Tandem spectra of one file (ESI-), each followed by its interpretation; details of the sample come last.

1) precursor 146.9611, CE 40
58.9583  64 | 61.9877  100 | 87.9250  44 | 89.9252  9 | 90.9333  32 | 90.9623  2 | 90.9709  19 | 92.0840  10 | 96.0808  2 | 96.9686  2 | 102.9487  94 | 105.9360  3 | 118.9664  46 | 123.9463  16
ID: Likely inorganic or metal-containing ion. Confidence 0.80. The spectrum may be mixed. Elutes at 10.7 min.

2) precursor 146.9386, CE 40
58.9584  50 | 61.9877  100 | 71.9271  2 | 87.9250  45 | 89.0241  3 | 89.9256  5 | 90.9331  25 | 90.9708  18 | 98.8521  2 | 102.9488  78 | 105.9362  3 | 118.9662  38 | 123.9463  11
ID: Likely inorganic or metal-containing ion. Confidence 0.80. The spectrum may be mixed. Elutes at 10.7 min.

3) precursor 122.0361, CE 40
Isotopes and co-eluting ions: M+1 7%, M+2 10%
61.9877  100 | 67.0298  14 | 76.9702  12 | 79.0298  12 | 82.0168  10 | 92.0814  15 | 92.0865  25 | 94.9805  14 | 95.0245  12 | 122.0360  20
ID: Ion formula probably C5H4N3O-. Much of the strong signal is not assigned to this ion. Elutes at 10.7 min.

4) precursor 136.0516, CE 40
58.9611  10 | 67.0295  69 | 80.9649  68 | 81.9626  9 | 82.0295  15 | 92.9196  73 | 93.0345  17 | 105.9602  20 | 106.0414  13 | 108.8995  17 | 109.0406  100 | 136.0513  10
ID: C6H6N3O-; most likely C6H7N3O as [M-H]-. No structure assigned. Confidence 0.76. The spectrum may be mixed. Elutes at 10.7 min.
Fragment ions: 67.0295 = C3H3N2- (C3H3NO lost); 82.0295 = C4H4NO- (C2H2N2 lost); 106.0414 = C5H4N3- (CH2O lost); 109.0406 = C5H5N2O- (HCN lost); 136.0513 = C6H6N3O- (precursor)

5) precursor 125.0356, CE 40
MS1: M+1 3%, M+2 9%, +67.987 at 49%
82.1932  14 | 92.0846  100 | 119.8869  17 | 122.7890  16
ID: Ion formula probably C5H5N2O2-. A better scan would help confirm this. Much of the strong signal is not assigned to this ion. Elutes at 10.7 min.

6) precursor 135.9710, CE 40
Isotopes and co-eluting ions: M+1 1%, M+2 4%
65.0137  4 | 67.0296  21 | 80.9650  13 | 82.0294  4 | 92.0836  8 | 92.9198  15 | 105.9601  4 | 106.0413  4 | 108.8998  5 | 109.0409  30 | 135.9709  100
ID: C2H2NO4S-; most likely C2H3NO4S as [M-H]-. No structure assigned. Elutes at 10.8 min.

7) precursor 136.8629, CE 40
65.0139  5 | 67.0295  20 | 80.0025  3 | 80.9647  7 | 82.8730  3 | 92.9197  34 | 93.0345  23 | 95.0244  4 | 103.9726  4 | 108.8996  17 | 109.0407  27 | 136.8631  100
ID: Likely inorganic or metal-containing ion. Confidence 0.80. The spectrum may be mixed. Elutes at 10.8 min.

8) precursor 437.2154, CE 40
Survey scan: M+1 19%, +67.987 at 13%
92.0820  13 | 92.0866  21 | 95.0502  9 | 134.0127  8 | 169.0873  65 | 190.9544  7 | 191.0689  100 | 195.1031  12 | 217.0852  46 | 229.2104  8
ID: Ion formula probably C21H34NaO8-. Another ion of the same compound would help confirm this. Confidence 0.63. Elutes at 10.8 min.
Fragment ions: 95.0502 = C6H7O-; 169.0873 = C9H13O3-; 191.0689 = C9H12NaO3-; 195.1031 = C11H15O3-; 217.0852 = C11H14NaO3-

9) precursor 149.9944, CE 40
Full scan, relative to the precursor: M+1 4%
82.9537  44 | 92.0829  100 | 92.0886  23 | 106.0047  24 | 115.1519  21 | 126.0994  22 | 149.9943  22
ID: Likely inorganic or metal-containing ion. A better scan would help confirm this. Confidence 0.78. Elutes at 10.8 min.

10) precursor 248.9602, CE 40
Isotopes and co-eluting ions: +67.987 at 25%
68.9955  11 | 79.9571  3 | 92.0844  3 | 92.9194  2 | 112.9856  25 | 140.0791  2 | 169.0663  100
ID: Likely inorganic or metal-containing ion. A better scan would help confirm this. Confidence 0.78. Elutes at 10.8 min.

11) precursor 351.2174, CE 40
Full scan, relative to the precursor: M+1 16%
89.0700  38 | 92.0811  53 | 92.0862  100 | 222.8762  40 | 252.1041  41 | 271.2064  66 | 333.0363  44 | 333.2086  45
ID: C20H31O5-; most likely C20H32O5 as [M-H]-. No structure assigned. Much of the strong signal is not assigned to this ion. Elutes at 10.8 min.

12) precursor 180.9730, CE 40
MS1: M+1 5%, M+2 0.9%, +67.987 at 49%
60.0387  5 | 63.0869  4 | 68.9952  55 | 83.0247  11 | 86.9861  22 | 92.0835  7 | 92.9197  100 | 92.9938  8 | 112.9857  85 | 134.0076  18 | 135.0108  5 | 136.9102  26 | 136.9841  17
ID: Likely inorganic or metal-containing ion. Confidence 0.80. Elutes at 10.8 min.

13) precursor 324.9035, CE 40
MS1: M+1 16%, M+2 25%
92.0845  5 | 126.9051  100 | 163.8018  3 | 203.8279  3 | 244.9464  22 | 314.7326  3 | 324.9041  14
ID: Likely inorganic or metal-containing ion. Confidence 0.65. Elutes at 10.9 min.

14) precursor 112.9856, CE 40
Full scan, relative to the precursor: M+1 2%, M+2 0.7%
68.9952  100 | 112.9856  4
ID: Likely Trifluoroacetic acid, O=C(O)C(F)(F)F (C2HF3O2, [M-H]-). Likely class: Carboxylic acids and derivatives. A better scan would help confirm this. Confidence 0.77. Elutes at 10.9 min.
Fragment ions: 68.9952 = CF3- (CO2 lost); 112.9856 = C2F3O2- (precursor)
Possible structures for C2HF3O2 [M-H]- (probability): Trifluoroacetic acid, O=C(O)C(F)(F)F: 0.77; other: 0.23

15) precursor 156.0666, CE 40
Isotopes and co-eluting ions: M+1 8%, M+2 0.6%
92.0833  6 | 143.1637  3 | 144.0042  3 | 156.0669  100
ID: Ion formula probably C7H10NO3-. Elutes at 10.9 min.

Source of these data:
Organism: Canis lupus familiaris
MS platform: Thermo Q Exactive Orbitrap
Study design: Serum metabolomes of diabetic dogs were compared with breed-matched healthy control dogs to test whether they resemble human type 1 diabetes. Untargeted LC-MS was run in positive and negative ion modes.
Material: serum
This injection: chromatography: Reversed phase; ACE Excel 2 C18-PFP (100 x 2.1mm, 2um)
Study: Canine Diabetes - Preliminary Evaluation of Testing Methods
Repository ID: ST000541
